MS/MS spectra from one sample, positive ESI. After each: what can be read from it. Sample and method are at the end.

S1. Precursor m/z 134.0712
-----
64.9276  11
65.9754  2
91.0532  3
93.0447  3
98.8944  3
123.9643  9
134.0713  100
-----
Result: The ion is C7H8N3+. A better scan would help confirm this. Eluted at 557 s.

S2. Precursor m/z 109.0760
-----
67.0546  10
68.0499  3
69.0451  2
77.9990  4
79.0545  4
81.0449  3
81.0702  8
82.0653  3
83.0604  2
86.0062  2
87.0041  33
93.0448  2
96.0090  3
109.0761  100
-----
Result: C6H9N2+; most likely C6H8N2 as [M+H]+. No structure assigned. Eluted at 561 s.

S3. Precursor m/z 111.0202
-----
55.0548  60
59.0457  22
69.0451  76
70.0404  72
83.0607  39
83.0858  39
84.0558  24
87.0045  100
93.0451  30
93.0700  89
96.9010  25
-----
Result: Unknown. Eluted at 572 s.

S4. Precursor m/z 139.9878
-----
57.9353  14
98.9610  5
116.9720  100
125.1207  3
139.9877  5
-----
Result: Reads as inorganic or metal-containing ion. Eluted at 586 s.

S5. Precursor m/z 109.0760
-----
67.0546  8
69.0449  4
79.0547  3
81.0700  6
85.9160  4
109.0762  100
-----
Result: [M+H]+ of C6H8N2, probably 2,5-dimethylpyrazine, Cc1cnc(C)cn1. Eluted at 623 s.

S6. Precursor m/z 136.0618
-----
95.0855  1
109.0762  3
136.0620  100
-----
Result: The ion is C5H6N5+. A better scan would help confirm this. Eluted at 705 s.

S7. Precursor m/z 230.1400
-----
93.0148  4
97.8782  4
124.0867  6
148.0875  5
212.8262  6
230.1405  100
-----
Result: The ion is C12H16N5+. A better scan would help confirm this. Eluted at 705 s.

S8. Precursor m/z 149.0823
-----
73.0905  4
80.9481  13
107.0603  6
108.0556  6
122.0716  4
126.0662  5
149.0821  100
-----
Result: The ion is C7H9N4+. Eluted at 706 s.

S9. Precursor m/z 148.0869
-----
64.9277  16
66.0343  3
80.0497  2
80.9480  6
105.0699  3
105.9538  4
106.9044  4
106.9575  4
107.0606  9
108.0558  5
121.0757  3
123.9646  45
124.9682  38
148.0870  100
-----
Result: Ion formula probably C8H10N3+. Eluted at 708 s.

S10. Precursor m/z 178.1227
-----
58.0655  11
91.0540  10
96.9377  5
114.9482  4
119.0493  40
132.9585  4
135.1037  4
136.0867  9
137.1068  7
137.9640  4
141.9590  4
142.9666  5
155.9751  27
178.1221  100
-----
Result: C11H16NO+; most likely C11H16NO as [M]+. No structure assigned. Eluted at 708 s.

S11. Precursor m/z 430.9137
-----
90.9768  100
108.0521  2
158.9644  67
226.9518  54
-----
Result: Reads as salt cluster ion (C6H6O12Na7+). Eluted at 708 s.

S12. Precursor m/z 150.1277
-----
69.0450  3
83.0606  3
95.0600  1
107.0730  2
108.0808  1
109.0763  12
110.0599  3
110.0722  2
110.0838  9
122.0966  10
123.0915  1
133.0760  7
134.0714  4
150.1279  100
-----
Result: The ion is C10H16N+. Eluted at 708 s.

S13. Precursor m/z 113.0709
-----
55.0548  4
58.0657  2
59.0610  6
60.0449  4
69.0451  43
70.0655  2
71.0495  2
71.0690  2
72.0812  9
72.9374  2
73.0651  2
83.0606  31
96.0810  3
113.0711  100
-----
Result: C5H9N2O+; most likely C5H8N2O as [M+H]+. No structure assigned. Eluted at 709 s.
Peak formulas, by exact mass: 113.0711: C5H9N2O+ precursor; 83.0606: C4H7N2+; 73.0651: C4H9O+; 71.0495: C4H7O+; 70.0655: C4H8N+; 69.0451: C3H5N2+; 60.0449: C2H6NO+; 59.0610: C2H7N2+; 58.0657: C3H8N+; 55.0548: C4H7+
Chance of each structure for C5H8N2O [M+H]+: 17% OCCn1ccnc1; 83% none of these

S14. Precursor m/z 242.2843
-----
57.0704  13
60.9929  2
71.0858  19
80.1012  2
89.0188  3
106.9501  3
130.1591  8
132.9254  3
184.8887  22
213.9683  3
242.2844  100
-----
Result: The ion is C16H36N+. Likely class: Organonitrogen compounds. Eluted at 709 s.
Peak formulas, by exact mass: 242.2844: C16H36N+ precursor; 130.1591: C8H20N+; 71.0858: C5H11+; 57.0704: C4H9+

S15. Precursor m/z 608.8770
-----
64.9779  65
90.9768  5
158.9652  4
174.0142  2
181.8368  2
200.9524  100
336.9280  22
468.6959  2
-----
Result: Reads as inorganic or metal-containing ion. Eluted at 709 s.

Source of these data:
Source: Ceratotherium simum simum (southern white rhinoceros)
Mass spectrometer: Q Exactive
Sample: sex: female; latitude and longitude as deposited: 32.88 N, 117.23 W; material: feces; method: C18 reverse phase, positive ESI, Q Exactive; health: healthy; setting: zoo; extract: methanol-water (1:1)
Study: SD Zoo - Rhino fecal samples 2019
